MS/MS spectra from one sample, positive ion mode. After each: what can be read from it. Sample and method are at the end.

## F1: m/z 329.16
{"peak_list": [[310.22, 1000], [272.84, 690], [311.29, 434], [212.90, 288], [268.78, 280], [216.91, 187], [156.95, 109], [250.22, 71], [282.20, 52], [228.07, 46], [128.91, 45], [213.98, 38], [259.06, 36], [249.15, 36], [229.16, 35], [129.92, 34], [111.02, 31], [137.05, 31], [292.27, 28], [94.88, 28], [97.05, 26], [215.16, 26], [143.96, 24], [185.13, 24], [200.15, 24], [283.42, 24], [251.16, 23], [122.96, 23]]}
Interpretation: Ion formula probably C16H25O7+. This spectrum alone may not be enough to confirm it. RT 97.5 min. Collision energy 35.

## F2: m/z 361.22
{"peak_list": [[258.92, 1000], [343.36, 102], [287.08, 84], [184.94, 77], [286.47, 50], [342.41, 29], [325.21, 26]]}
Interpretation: Ion formula probably C18H33O7+. This spectrum alone may not be enough to confirm it. RT 97.5 min. Collision energy 35.

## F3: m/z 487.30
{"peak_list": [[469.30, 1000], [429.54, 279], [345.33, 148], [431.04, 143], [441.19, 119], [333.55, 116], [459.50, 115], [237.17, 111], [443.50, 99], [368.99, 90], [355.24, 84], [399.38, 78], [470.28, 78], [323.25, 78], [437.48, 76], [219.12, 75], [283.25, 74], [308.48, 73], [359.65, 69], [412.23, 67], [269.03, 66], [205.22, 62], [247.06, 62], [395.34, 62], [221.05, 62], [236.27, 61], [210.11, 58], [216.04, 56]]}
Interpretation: Ion formula probably C27H44NaO6+. This spectrum alone may not be enough to confirm it. RT 97.5 min. Collision energy 35.

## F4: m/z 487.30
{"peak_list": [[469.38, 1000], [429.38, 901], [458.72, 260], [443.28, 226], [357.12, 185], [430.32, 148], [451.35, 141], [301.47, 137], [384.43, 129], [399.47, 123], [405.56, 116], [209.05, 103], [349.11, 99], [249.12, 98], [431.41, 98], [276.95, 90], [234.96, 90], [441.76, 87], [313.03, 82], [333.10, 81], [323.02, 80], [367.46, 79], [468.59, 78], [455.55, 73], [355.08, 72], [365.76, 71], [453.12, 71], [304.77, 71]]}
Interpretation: Ion formula probably C27H44NaO6+. This spectrum alone may not be enough to confirm it. RT 97.6 min. Collision energy 35.

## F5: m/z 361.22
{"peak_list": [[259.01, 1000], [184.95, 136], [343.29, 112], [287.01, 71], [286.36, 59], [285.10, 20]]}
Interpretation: Ion formula probably C18H33O7+. This spectrum alone may not be enough to confirm it. RT 97.6 min. Collision energy 35.

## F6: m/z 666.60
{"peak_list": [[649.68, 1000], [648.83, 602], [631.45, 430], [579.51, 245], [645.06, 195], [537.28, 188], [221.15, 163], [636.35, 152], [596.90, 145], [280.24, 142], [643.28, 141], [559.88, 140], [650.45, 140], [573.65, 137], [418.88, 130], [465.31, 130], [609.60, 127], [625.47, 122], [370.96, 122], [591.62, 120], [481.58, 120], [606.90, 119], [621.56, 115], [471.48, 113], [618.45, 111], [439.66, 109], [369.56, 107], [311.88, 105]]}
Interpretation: Ion formula probably C41H80NO5+. This spectrum alone may not be enough to confirm it. RT 97.6 min. Collision energy 35.

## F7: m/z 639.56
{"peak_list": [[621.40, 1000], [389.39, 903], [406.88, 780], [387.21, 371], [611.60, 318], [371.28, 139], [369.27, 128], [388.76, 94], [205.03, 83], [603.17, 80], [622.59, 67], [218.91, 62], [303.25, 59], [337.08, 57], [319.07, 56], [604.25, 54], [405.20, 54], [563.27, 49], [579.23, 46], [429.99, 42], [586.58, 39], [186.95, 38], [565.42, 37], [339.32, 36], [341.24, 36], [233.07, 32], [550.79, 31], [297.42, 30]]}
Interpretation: Ion formula probably C39H75O6+. This spectrum alone may not be enough to confirm it. RT 97.8 min. Collision energy 35.

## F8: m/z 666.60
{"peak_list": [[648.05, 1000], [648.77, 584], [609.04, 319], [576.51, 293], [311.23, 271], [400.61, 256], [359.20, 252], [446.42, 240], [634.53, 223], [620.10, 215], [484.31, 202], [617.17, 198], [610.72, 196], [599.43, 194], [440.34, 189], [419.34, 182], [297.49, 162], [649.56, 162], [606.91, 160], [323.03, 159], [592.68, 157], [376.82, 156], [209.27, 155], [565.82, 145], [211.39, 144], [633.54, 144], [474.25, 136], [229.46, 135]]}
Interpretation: Ion formula probably C41H80NO5+. This spectrum alone may not be enough to confirm it. RT 97.8 min. Collision energy 35.

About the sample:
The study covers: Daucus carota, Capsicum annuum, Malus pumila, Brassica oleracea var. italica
Instrument: LTQ-FT (Thermo Fisher Scientific)
Sample: tissue: fruit; isolate: KDRI2022_SE62_KP001; organism: Malus pumila
Project: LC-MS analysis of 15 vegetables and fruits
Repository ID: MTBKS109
